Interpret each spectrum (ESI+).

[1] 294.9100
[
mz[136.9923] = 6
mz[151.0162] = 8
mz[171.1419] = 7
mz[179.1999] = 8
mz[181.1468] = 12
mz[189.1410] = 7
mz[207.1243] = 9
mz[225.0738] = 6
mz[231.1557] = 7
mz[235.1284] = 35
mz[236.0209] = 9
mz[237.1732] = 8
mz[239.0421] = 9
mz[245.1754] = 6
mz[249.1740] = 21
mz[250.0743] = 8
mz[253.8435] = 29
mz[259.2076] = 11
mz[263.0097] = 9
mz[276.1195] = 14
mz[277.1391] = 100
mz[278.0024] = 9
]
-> Likely inorganic or metal-containing ion. A better scan would help confirm this. Estimated probability 0.78. Elutes at 52 s.

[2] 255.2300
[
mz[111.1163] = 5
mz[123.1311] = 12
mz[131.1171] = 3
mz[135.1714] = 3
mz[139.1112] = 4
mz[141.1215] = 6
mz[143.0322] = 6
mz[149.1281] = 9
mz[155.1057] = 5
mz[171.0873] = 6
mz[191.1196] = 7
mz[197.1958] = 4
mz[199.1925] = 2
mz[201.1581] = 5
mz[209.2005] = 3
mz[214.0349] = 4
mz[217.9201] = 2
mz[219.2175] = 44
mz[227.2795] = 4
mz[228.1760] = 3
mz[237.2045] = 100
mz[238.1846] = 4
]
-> Fragments with one fitting formula: 111.1163 C8H15+. No formula scored well. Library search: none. Elutes at 102 s.

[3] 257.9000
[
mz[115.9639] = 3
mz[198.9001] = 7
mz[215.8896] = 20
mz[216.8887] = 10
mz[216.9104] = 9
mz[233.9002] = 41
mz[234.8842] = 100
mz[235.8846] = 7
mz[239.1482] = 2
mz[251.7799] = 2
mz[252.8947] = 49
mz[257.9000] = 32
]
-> Likely inorganic or metal-containing ion. Estimated probability 0.80. Elutes at 129 s.

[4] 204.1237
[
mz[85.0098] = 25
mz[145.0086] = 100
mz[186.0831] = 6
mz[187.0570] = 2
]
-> Ion formula probably C9H18NO4+. A better scan would help confirm this. Much of the strong signal is not assigned to this ion. Elutes at 169 s.

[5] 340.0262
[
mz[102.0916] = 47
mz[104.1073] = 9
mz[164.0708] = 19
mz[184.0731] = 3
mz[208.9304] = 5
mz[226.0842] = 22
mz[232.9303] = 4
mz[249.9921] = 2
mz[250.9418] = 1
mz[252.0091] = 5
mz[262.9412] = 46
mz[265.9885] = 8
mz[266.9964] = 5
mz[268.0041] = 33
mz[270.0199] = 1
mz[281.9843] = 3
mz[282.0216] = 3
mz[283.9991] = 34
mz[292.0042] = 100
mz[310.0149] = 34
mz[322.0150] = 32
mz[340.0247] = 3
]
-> Precursor loses H2O to 322.0150. Fragments with one fitting formula: 104.1073 C5H14NO+, 102.0916 C5H12NO+. No formula scored well. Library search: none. Elutes at 170 s.

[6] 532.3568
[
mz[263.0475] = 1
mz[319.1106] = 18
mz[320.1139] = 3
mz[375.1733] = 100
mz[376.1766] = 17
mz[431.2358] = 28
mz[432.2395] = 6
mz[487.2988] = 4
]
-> Tentative formulas, best first: C38H46NO+ 0.67; C30H50N3O3S+ 0.12. Top candidate: [M+H]+ of C38H45NO. Under C38H46NO+: fragment formulas: 431.2358 C32H31O+, 375.1733 C28H23O+, 319.1106 C24H15O+. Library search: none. Elutes at 173 s.

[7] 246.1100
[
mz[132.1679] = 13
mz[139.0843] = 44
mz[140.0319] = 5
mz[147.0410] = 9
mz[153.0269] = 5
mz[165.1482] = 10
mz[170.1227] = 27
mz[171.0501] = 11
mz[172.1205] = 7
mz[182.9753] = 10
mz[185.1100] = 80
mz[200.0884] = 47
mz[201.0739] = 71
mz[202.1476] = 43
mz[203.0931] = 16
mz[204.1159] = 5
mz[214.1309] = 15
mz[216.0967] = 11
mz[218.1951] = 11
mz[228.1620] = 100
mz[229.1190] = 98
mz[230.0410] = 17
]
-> Ion formula probably C12H17NNaO3+. Another ion of the same compound would help confirm this. Much of the strong signal is not assigned to this ion. Elutes at 175 s.

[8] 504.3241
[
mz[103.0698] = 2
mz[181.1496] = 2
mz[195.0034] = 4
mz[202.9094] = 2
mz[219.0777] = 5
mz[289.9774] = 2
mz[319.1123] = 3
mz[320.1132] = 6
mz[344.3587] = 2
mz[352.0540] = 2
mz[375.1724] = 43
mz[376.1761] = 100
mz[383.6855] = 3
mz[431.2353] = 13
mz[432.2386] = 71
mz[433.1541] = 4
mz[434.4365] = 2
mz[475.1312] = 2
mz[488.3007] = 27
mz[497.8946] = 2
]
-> Ion formula probably C29H47NO4P+. A better scan would help confirm this. Elutes at 181 s.

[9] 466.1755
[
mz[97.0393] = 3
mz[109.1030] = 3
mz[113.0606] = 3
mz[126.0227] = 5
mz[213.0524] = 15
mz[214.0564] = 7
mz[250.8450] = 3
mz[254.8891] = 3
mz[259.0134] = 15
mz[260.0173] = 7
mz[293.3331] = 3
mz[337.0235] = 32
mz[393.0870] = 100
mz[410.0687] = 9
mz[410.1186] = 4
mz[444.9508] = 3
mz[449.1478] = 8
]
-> No formula scored well. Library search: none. Elutes at 185 s.

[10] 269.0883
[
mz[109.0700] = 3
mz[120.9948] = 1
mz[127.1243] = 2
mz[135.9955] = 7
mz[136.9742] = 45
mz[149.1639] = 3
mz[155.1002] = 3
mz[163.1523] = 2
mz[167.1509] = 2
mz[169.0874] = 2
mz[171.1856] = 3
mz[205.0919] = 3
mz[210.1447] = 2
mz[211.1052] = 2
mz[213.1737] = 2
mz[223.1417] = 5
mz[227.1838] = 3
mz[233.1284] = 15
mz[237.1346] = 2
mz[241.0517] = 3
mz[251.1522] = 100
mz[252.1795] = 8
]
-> Ion formula C10H13N4O5+; adduct and structure open. A better scan would help confirm this. Much of the strong signal is not assigned to this ion. Elutes at 189 s.

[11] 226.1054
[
mz[107.0109] = 3
mz[142.0477] = 2
mz[151.1517] = 2
mz[164.8996] = 2
mz[167.0035] = 2
mz[167.0315] = 100 = C6H8NaO4+ (C3H9N lost)
mz[167.1555] = 3
mz[180.1905] = 2
mz[185.9593] = 6
mz[194.1150] = 42
mz[196.9256] = 13
mz[208.9236] = 3
mz[226.1065] = 9 = C9H17NNaO4+ precursor
]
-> Ion C9H17NNaO4+, likely [M+Na]+ of C9H17NO4; structure open. Estimated probability 0.75. Elutes at 208 s.
Possible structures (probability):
Acetylcarnitine, CC(=O)OC(CC(=O)O)C[N+](C)(C)C as [M+Na]+: 0.13
CC(=O)C(O)(CC(=O)[O-])C[N+](C)(C)C as [M+Na]+: 0.06
4-acetyloxy-4-oxo-1-(trimethylazaniumyl)butan-2-olate, CC(=O)OC(=O)CC([O-])C[N+](C)(C)C as [M+Na]+: 0.05
C[N+](C)(C)CC(CC(=O)[O-])CC(=O)O as [M+Na]+ (in silico): 0.03
something else: 0.73

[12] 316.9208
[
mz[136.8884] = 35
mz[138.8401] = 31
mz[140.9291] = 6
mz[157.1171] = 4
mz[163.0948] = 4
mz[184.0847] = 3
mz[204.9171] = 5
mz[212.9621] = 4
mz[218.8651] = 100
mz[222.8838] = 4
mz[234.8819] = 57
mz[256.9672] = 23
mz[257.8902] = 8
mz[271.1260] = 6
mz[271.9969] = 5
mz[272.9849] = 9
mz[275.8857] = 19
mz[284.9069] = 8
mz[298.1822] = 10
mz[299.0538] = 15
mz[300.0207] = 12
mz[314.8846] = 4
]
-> Likely inorganic or metal-containing ion. Estimated probability 0.65. Elutes at 217 s.

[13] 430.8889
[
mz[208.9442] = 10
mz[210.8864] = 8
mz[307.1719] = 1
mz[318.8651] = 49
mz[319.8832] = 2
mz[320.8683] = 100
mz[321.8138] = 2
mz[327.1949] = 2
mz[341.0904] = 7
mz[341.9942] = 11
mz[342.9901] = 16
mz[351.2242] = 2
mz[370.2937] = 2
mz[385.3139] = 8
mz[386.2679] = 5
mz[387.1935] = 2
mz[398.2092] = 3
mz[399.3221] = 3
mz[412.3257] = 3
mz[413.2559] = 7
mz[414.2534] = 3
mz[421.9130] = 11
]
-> Likely inorganic or metal-containing ion. A better scan would help confirm this. Estimated probability 0.78. Elutes at 231 s.

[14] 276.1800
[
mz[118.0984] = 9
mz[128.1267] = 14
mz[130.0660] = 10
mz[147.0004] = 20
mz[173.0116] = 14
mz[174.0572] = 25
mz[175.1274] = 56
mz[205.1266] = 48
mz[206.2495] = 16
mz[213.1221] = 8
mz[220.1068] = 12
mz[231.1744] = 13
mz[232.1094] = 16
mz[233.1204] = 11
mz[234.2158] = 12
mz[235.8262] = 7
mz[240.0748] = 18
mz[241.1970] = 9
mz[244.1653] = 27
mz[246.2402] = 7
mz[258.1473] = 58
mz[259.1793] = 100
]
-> Fragments with one fitting formula: 130.0660 C9H8N+, 118.0984 C4H12N3O+. No formula scored well. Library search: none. Elutes at 268 s.

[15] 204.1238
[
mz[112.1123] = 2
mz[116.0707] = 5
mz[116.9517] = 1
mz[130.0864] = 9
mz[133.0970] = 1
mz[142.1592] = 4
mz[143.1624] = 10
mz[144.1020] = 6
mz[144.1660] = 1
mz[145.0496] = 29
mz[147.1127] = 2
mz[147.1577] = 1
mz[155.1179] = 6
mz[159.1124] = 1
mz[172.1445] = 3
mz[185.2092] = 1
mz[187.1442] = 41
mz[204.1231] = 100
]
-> Ion formula probably C9H18NO4+. A better scan would help confirm this. Elutes at 285 s.

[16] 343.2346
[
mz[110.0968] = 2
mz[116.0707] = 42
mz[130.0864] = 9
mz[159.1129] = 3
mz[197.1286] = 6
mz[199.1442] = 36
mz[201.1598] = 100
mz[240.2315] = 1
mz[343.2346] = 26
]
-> Fragments with one fitting formula: 116.0707 C5H10NO2+. Tentative formulas, best first: C16H31N4O4+ 0.39. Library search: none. Elutes at 317 s.

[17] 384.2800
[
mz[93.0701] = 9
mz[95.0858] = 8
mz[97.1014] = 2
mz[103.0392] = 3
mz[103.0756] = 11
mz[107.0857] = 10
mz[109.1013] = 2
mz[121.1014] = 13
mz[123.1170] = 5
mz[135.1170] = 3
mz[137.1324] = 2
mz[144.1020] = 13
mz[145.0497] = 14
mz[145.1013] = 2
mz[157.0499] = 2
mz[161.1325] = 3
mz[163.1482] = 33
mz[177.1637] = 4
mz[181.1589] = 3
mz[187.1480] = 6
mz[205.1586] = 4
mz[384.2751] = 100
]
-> Fragments with one fitting formula: 163.1482 C12H19+, 161.1325 C12H17+, 145.1013 C11H13+, 137.1324 C10H17+, 135.1170 C10H15+, 123.1170 C9H15+, 121.1014 C9H13+, 109.1013 C8H13+, 107.0857 C8H11+, 103.0756 C5H11O2+, 103.0392 C4H7O3+, 97.1014 C7H13+, 95.0858 C7H11+, 93.0701 C7H9+. No formula scored well. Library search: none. Elutes at 376 s.

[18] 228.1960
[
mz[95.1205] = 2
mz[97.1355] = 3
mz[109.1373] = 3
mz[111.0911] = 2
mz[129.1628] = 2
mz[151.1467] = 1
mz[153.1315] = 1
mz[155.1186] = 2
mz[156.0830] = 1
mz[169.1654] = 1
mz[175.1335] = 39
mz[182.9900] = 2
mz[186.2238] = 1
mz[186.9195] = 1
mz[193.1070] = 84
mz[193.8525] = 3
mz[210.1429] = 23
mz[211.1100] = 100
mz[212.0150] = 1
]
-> Ion formula C13H26NO2+; adduct and structure open. A better scan would help confirm this. Much of the strong signal is not assigned to this ion. Elutes at 391 s.

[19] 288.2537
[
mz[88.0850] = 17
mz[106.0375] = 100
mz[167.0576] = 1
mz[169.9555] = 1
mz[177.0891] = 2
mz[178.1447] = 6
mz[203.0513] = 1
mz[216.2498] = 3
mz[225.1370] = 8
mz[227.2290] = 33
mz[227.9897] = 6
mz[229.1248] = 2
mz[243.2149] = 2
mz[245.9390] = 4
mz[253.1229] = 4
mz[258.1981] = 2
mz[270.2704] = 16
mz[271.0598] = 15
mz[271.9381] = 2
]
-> Ion formula probably C16H34NO3+. Much of the strong signal is not assigned to this ion. Elutes at 464 s.

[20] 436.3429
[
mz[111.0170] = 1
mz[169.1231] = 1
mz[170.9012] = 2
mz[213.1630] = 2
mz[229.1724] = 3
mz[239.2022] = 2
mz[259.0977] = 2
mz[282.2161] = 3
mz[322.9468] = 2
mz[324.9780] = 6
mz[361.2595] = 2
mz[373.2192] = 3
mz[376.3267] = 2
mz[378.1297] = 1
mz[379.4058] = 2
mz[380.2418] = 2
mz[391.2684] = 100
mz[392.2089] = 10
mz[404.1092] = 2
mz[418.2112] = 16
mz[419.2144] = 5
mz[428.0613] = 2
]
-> Ion formula probably C26H46NO4+. Elutes at 485 s.

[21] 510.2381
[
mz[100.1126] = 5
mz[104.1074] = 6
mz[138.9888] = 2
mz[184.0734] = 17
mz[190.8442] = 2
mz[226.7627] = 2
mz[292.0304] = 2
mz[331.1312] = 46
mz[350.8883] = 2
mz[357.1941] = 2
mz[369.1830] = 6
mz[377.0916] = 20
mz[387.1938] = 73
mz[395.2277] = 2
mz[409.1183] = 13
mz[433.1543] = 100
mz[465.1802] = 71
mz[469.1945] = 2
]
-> Precursor loses C2H7N to 465.1802. Fragments with one fitting formula: 104.1074 C5H14NO+, 100.1126 C6H14N+. Tentative formulas, best first: C31H32N3O4+ 0.32. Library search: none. Elutes at 504 s.

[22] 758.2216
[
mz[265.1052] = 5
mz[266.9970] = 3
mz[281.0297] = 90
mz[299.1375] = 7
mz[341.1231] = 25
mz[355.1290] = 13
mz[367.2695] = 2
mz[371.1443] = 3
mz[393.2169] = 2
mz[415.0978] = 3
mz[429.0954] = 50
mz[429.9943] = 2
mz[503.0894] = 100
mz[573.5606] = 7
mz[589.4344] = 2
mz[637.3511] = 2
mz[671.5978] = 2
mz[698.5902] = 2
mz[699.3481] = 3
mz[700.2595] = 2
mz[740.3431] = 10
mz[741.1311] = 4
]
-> Likely siloxane background ion. A better scan would help confirm this. Estimated probability 0.93. Elutes at 532 s.

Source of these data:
Source: Mus musculus
MS platform: LTQ Orbitrap Velos
Method: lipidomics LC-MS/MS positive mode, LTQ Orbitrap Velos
Time: 2 days
Material: lung
Project: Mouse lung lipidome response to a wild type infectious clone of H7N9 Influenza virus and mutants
